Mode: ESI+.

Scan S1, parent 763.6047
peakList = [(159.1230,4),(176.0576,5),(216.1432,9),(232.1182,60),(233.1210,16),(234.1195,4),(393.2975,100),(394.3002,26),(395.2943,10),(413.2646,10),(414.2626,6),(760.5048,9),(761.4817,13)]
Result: Ion formula probably C44H84NaO8+. This scan alone may not settle the call. Some main peaks are unassigned, so the spectrum may be mixed. Retention time: 10.0 min.

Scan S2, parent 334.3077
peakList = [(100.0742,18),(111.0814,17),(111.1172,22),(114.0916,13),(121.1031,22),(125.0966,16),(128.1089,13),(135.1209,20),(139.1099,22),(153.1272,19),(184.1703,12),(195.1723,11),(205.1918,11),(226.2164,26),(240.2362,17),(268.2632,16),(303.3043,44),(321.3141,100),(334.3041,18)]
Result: Fragments with one fitting formula: 125.0966 C8H13O+, 114.0916 C6H12NO+, 111.1172 C8H15+, 111.0814 C7H11O+. Retention time: 10.0 min.

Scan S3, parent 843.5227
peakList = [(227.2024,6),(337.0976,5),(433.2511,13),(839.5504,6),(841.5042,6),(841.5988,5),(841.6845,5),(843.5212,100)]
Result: Ion formula probably C46H76NaO12+. Retention time: 10.9 min.

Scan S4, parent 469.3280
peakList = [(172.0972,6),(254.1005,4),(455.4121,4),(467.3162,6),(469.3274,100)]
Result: Ion formula probably C28H46NaO4+. Another ion of the same compound would help confirm this. Retention time: 11.1 min.

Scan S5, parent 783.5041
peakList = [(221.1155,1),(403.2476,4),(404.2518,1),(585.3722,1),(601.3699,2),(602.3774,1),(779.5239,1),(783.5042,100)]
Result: Ion formula probably C44H72NaO10+. This scan alone may not settle the call. (p = 0.82). Retention time: 12.5 min.
Peak formulas, by exact mass: m/z 783.5042 precursor; m/z 585.3722 C33H54NaO7+; m/z 221.1155 C11H18NaO3+

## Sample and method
Organism: Cyanobacteria
MS platform: maXis
Project: Cyanobacteria Plate 32 33 34
